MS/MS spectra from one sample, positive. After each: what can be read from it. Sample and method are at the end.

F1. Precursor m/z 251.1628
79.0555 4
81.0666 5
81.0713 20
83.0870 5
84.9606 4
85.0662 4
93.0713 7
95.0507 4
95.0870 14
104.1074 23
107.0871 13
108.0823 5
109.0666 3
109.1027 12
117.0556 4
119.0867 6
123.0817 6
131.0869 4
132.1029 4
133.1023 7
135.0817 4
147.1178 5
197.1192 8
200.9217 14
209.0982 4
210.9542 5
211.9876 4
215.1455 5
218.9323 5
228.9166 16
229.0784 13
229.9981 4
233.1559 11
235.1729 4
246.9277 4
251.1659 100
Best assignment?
Ion formula C15H23O3+; adduct and structure open. This scan alone may not settle the call. Eluted at 3.5 min.

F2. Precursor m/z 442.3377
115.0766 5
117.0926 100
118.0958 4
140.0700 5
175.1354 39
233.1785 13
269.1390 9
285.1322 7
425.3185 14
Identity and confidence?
Ion formula C21H48NO8+; adduct and structure open. This scan alone may not settle the call. Some main peaks are unassigned, so the spectrum may be mixed. Eluted at 3.5 min.

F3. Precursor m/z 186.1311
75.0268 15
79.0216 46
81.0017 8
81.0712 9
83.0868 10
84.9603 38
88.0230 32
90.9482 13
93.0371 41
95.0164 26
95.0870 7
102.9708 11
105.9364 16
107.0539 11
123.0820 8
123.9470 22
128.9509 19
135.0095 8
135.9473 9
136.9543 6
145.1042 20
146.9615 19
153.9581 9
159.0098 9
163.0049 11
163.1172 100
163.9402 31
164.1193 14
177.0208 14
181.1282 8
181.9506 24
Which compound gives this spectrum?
Assigned ions: 145.1042 C8H17S+, 75.0268 C3H7S+. Best ion formula, uncertain: C10H20NS+. Some main peaks are unassigned, so the spectrum may be mixed. Eluted at 3.5 min.

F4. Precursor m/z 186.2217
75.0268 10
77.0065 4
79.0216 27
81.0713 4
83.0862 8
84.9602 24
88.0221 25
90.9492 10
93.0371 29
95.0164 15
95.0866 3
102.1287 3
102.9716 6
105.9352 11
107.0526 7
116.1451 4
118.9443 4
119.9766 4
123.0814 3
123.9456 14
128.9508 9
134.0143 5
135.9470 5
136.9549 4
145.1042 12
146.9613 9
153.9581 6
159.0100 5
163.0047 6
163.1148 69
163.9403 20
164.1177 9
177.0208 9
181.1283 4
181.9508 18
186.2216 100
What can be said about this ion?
Best ion formula, uncertain: C12H28N+. This spectrum alone may not be enough to confirm it. Some main peaks are unassigned, so the spectrum may be mixed. Eluted at 3.5 min.

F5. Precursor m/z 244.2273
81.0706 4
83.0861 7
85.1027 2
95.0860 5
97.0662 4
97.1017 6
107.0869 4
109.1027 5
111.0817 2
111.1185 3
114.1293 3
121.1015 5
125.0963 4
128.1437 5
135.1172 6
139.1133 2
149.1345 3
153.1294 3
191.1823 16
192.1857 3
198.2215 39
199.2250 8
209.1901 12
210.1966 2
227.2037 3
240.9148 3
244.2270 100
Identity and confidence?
Neutral losses: H2O + NH3 to 209.1901, CH2O2 to 198.2215. Ion C14H30NO2+, likely [M+H]+ of C14H29NO2; structure open. Estimated probability 0.83. Eluted at 3.6 min.

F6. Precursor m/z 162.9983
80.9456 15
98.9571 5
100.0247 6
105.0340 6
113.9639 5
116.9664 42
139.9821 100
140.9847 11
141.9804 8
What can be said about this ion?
Likely inorganic or metal-containing ion. Estimated probability 0.80. Eluted at 3.6 min.

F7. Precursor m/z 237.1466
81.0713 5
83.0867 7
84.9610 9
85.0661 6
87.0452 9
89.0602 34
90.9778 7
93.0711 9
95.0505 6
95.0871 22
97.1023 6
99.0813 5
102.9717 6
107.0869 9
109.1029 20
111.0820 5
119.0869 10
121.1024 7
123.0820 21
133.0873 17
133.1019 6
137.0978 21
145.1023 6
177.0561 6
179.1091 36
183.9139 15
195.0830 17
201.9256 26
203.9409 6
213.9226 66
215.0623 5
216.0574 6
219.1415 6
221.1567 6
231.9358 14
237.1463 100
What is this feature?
Best ion formula, uncertain: C12H22NaO3+. This spectrum alone may not be enough to confirm it. Some main peaks are unassigned, so the spectrum may be mixed. Eluted at 3.6 min.

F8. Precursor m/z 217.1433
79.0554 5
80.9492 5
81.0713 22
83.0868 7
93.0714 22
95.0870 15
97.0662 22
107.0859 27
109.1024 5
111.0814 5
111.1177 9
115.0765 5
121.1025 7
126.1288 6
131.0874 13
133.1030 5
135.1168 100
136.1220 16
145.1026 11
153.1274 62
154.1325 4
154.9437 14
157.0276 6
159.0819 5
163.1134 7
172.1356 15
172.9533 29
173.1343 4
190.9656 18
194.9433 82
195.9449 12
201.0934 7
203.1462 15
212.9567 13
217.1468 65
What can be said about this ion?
Neutral losses: CH2O2 + H2O to 153.1274. Assigned ions: 153.1274 C10H17O+, 135.1168 C10H15+, 107.0859 C8H11+. Likely Undecanedioic acid, O=C(O)CCCCCCCCCC(=O)O (C11H20O4, [M+H]+). Eluted at 3.6 min.

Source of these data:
Species named by the depositors: Homo sapiens
Mass spectrometer: Q Exactive
Preparation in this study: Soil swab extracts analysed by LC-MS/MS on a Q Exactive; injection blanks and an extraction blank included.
This injection: treatment: corpse decomposition; setting: pine forest; health: post rupture; material: soil beneath corpse left hip; time: 12 days since placement
Data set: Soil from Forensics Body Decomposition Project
